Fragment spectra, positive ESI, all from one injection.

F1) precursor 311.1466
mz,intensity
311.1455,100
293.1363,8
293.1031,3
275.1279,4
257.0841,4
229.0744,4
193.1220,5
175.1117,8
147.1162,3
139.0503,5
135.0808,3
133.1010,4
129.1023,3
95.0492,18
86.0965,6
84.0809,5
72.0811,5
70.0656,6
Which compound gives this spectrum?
Neutral losses: H2O to 293.1363. Fragments with one fitting formula: 86.0965 C5H12N+, 84.0809 C5H10N+, 70.0656 C4H8N+. Observed at 2.2 min.

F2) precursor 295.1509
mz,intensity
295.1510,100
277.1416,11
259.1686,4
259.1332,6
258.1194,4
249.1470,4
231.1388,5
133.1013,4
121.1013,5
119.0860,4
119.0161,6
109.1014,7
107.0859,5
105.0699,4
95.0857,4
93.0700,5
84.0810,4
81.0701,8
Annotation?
Neutral losses: H2O to 277.1416. Formula candidates: C12H27N2O2S2+, score 0.60. If right, neutral C12H26N2O2S2, [M+H]+. Assuming C12H27N2O2S2+: peaks explained: 277.1416 C12H25N2OS2+, 119.0161 C4H7O2S+, 109.1014 C8H13+, 107.0859 C8H11+, 93.0700 C7H9+, 81.0701 C6H9+. Observed at 2.7 min.

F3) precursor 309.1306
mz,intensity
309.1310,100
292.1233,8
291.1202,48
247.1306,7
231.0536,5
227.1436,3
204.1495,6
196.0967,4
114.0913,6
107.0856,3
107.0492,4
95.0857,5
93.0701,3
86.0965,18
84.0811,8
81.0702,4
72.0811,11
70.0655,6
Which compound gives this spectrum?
Neutral losses: H2O to 291.1202. Fragments with one fitting formula: 86.0965 C5H12N+, 84.0811 C5H10N+, 72.0811 C4H10N+. Formula candidates: C11H21N2O8+, score 0.12. Observed at 2.3 min.

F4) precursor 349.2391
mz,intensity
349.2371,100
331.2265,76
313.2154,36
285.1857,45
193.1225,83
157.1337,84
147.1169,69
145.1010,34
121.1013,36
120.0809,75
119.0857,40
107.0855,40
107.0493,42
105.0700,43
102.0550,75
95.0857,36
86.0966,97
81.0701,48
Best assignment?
Fragments with one fitting formula: 120.0809 C8H10N+, 102.0550 C4H8NO2+, 86.0966 C5H12N+. Observed at 2.6 min.

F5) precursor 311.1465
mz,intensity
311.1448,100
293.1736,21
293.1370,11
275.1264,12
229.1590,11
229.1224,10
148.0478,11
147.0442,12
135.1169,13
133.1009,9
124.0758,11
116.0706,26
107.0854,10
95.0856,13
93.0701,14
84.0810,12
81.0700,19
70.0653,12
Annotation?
Neutral losses: H2O to 293.1370, 2 H2O to 275.1264. Fragments with one fitting formula: 116.0706 C5H10NO2+, 93.0701 C7H9+, 81.0700 C6H9+. Observed at 2.7 min.

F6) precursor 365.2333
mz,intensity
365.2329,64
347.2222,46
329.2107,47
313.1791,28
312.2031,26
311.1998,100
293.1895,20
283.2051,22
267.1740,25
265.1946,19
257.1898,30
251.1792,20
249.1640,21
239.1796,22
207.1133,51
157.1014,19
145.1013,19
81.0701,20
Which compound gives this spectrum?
Neutral losses: H2O to 347.2222, 2 H2O to 329.2107. Fragments with one fitting formula: 157.1014 C12H13+, 145.1013 C11H13+, 81.0701 C6H9+. Observed at 2.5 min.

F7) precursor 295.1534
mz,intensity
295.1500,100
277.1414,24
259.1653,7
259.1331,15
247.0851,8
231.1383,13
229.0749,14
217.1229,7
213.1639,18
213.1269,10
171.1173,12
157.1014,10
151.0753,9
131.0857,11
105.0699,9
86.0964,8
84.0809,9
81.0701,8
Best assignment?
Neutral losses: 2 H2O to 259.1331, CH2O2 + H2O to 231.1383. Fragments with one fitting formula: 171.1173 C13H15+, 157.1014 C12H13+, 131.0857 C10H11+. Observed at 2.4 min.

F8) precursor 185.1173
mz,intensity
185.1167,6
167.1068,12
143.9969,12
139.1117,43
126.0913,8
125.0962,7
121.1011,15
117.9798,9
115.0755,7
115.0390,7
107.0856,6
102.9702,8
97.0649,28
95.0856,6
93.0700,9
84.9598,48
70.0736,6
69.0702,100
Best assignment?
Neutral losses: H2O to 167.1068, CH2O2 to 139.1117. Likely formula C10H16O3 ([M+H]+, ion C10H17O3+). Observed at 2.4 min.

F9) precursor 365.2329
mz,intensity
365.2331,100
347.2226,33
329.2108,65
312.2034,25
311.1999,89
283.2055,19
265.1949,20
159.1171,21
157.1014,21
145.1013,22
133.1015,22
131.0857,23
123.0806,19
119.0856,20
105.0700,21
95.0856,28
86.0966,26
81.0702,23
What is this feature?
Neutral losses: H2O to 347.2226, 2 H2O to 329.2108, 3 H2O to 311.1999. Fragments with one fitting formula: 131.0857 C10H11+, 95.0856 C7H11+, 86.0966 C5H12N+. Observed at 2.3 min.

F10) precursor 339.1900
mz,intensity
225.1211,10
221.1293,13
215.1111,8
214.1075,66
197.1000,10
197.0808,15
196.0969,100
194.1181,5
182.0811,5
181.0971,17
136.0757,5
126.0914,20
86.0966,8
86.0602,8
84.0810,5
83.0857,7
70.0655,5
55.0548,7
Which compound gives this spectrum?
Tentative composition C17H27N2O5+. A better scan would help confirm this. Observed at 2.3 min.

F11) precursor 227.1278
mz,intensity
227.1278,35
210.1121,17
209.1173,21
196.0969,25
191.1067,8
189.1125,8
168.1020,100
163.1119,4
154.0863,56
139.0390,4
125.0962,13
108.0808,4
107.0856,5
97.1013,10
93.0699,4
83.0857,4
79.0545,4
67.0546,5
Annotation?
Neutral losses: H2O to 209.1173. Fragment formulas: 209.1173 C12H17O3+, 189.1125 C9H17O4+, 125.0962 C8H13O+, 97.1013 C7H13+. Likely formula C12H18O4 ([M+H]+, ion C12H19O4+). Some main peaks are unassigned, so the spectrum may be mixed. Observed at 2.6 min.

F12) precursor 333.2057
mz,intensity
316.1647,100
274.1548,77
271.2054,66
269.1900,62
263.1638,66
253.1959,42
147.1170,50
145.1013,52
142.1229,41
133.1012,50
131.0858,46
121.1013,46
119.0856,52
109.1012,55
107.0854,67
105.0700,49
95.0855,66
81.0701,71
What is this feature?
Neutral losses: CH2O2 + H2O to 269.1900. Main product ions: 271.2054 C19H27O+, 107.0854 C8H11+, 95.0855 C7H11+, 81.0701 C6H9+. Likely formula C20H28O4 ([M+H]+, ion C20H29O4+). Observed at 2.6 min.
Candidates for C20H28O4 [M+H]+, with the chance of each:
- CC(C)(O)c1ccc2c(c1)C(O)CC1C(C)(C(=O)O)CCCC21C: 9%
- CC(C)c1ccc2c(c1)C(OO)CC1C(C)(C(=O)O)CCCC21C: 4%
- something else: 87%

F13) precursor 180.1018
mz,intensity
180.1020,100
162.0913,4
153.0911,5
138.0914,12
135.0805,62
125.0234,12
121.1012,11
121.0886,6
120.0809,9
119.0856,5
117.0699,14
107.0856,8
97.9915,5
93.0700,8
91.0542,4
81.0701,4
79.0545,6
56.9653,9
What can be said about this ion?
Neutral losses: C2H2O to 138.0914, CH3NO to 135.0805, C2H4O2 to 120.0809. Likely formula C10H13NO2 ([M+H]+, ion C10H14NO2+). Observed at 2.5 min.

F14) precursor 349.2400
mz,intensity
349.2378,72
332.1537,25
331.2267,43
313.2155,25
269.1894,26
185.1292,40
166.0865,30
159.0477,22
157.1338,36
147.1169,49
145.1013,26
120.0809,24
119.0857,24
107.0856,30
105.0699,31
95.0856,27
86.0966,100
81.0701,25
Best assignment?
Fragments with one fitting formula: 147.1169 C11H15+, 105.0699 C8H9+, 86.0966 C5H12N+. Observed at 2.4 min.

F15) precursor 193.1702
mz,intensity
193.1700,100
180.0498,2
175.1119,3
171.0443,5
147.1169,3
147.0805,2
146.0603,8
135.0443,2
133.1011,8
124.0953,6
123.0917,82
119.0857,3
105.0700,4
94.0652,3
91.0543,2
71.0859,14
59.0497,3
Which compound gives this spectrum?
Main product ions: 123.0917 C7H11N2+, 71.0859 C5H11+. Tentative composition C12H21N2+. Observed at 2.1 min.

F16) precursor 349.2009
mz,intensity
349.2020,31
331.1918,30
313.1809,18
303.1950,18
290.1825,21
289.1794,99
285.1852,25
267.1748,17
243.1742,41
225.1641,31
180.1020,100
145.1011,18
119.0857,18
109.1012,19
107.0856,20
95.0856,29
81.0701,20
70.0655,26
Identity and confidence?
Neutral losses: H2O to 331.1918, CH2O2 to 303.1950, C2H4O2 to 289.1794, CH2O2 + H2O to 285.1852. Fragments with one fitting formula: 95.0856 C7H11+, 81.0701 C6H9+, 70.0655 C4H8N+. Observed at 2.7 min.

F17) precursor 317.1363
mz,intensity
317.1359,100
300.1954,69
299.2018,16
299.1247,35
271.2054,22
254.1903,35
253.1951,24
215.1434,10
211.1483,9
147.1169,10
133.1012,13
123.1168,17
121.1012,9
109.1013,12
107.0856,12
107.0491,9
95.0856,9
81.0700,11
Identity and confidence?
Neutral losses: H2O to 299.1247. Main product ions: 299.1247 C16H20NaO4+, 133.1012 C10H13+, 123.1168 C9H15+. Likely formula C16H22O5 ([M+Na]+, ion C16H22NaO5+). Observed at 2.8 min.
Candidates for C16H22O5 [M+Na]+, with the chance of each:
- Tocopheronic acid, CC1=C(C)C(=O)C(CCC(C)(O)CCC(=O)O)=C(C)C1=O: 14%
- something else: 86%

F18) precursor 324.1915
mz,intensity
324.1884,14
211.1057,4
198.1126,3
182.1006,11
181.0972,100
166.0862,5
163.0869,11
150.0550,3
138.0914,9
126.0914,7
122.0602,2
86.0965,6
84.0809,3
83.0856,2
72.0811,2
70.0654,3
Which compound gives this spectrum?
Tentative composition C14H27N3NaO4+. A better scan would help confirm this. Observed at 2.2 min.

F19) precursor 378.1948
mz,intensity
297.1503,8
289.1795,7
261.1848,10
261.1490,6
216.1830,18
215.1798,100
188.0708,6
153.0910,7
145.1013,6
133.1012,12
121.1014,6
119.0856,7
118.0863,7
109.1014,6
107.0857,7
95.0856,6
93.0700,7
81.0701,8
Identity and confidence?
Fragments with one fitting formula: 133.1012 C10H13+, 107.0857 C8H11+, 81.0701 C6H9+. Formula candidates: C20H29ClN3O2+, score 0.21. Observed at 2.8 min.

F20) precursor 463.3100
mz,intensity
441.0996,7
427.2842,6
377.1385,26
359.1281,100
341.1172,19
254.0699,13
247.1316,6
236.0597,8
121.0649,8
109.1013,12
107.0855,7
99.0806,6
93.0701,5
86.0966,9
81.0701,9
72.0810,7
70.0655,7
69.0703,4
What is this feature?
Fragments with one fitting formula: 109.1013 C8H13+, 86.0966 C5H12N+, 81.0701 C6H9+. Observed at 2.7 min.

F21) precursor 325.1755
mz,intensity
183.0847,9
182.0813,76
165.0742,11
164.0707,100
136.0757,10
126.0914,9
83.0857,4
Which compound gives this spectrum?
Tentative composition C16H25N2O5+. This spectrum alone may not be enough to confirm it. Observed at 2.4 min.

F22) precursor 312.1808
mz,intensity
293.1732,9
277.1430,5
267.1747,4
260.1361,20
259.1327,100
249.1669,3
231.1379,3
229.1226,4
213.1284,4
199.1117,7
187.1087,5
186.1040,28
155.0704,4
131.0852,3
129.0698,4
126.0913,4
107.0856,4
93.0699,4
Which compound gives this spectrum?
Tentative composition C16H26NO5+. A better scan would help confirm this. Observed at 2.6 min.

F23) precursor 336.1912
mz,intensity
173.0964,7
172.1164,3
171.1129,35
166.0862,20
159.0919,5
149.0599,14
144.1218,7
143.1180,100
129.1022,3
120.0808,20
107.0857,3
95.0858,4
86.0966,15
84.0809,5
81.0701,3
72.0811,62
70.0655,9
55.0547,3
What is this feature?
[M+H]+ of C17H25N3O4; a weak lead is Ala-Val-Phe, CC(N)C(=O)NC(C(=O)NC(Cc1ccccc1)C(=O)O)C(C)C or something close to it. Likely class: Polypeptides. Observed at 2.1 min.
Candidates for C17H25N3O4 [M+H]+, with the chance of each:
- Ala-Val-Phe, CC(N)C(=O)NC(C(=O)NC(Cc1ccccc1)C(=O)O)C(C)C: 25%
- Val-Ala-Phe, CC(NC(=O)C(N)C(C)C)C(=O)NC(Cc1ccccc1)C(=O)O: 7%
- something else: 68%

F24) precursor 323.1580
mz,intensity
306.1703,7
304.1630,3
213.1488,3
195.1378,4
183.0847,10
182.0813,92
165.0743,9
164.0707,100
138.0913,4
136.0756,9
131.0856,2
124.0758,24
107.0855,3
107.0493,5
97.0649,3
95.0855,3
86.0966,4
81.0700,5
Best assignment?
Tentative composition C16H23N2O5+. Observed at 2.4 min.

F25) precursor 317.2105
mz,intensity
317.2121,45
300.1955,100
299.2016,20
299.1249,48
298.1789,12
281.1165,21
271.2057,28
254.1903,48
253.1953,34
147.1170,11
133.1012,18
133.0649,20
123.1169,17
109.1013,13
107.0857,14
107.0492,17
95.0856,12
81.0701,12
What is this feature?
Neutral losses: CH2O2 to 271.2057, CH2O2 + H2O to 253.1953. Peaks explained: 299.2016 C20H27O2+, 271.2057 C19H27O+, 253.1953 C19H25+, 133.1012 C10H13+, 133.0649 C9H9O+, 107.0492 C7H7O+. Composition C20H29O3+; not identified further. Observed at 2.8 min.

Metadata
Organism or sample type: Rattus norvegicus
Mass spectrometer: Q Exactive
Material: feces
Study: ONR RatStudy
Tags: Sleep Deprivation
Accession: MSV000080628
